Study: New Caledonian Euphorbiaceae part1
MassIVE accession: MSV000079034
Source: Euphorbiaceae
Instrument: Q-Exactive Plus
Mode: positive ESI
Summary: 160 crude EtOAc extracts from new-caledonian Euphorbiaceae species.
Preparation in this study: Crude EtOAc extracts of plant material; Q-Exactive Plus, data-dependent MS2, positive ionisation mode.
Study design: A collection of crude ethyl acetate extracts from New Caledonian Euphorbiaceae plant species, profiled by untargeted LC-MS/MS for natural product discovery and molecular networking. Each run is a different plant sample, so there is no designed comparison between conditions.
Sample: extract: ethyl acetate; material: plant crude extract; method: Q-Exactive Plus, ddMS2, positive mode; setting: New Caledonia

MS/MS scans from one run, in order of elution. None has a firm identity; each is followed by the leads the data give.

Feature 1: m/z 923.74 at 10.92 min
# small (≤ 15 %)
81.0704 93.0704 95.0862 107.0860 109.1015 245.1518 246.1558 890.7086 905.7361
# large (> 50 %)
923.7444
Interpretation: By mass alone: 109.1015 C8H13+, 107.0860 C8H11+, 93.0704 C7H9+, 81.0704 C6H9+.

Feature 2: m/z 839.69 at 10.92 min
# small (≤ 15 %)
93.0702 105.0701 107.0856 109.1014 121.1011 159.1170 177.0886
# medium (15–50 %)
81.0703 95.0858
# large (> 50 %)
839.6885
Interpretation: By mass alone: 159.1170 C12H15+, 109.1014 C8H13+, 107.0856 C8H11+, 105.0701 C8H9+, 95.0858 C7H11+, 93.0702 C7H9+, 81.0703 C6H9+.

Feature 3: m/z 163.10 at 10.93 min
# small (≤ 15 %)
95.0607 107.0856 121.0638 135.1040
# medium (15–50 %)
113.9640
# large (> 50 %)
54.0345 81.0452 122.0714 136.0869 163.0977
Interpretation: By mass alone: 107.0856 C8H11+, 95.0607 C5H7N2+, 81.0452 C4H5N2+.

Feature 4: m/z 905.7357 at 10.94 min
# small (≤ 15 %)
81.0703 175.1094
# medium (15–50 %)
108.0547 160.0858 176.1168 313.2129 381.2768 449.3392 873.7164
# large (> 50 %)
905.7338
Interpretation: By mass alone: 81.0703 C6H9+.

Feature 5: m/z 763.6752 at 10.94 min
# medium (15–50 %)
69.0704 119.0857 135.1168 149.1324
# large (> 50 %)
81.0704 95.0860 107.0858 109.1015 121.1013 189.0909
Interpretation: By mass alone: 149.1324 C11H17+, 119.0857 C9H11+, 109.1015 C8H13+, 107.0858 C8H11+, 95.0860 C7H11+, 81.0704 C6H9+, 69.0704 C5H9+.

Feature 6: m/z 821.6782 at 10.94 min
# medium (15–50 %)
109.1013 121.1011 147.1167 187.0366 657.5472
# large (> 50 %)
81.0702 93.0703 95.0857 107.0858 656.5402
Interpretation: By mass alone: 147.1167 C11H15+, 109.1013 C8H13+, 107.0858 C8H11+, 95.0857 C7H11+, 93.0703 C7H9+, 81.0702 C6H9+.

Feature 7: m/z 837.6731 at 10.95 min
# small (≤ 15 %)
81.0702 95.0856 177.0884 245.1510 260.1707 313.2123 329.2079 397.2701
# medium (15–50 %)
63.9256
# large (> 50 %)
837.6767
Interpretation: By mass alone: 95.0856 C7H11+, 81.0702 C6H9+.

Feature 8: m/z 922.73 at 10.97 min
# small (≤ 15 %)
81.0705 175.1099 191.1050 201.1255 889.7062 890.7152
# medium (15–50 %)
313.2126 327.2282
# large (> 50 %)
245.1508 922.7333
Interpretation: No confident match or formula.

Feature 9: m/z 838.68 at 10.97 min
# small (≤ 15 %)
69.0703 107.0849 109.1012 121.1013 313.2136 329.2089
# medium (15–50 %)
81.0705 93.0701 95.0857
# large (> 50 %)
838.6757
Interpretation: By mass alone: 109.1012 C8H13+, 95.0857 C7H11+, 93.0701 C7H9+, 81.0705 C6H9+, 69.0703 C5H9+.

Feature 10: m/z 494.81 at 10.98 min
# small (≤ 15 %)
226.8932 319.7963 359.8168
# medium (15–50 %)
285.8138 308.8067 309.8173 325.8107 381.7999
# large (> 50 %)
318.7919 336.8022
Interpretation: Likely inorganic or metal-containing ion. Estimated probability 0.80.

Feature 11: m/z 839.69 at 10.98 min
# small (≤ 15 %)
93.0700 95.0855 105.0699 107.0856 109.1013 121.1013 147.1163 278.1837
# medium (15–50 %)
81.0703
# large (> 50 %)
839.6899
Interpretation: By mass alone: 109.1013 C8H13+, 107.0856 C8H11+, 105.0699 C8H9+, 95.0855 C7H11+, 93.0700 C7H9+, 81.0703 C6H9+.

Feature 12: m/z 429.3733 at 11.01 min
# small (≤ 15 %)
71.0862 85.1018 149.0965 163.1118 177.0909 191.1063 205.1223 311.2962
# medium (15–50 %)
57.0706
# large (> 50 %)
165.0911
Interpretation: By mass alone: 163.1118 C11H15O+, 149.0965 C10H13O+, 85.1018 C6H13+.
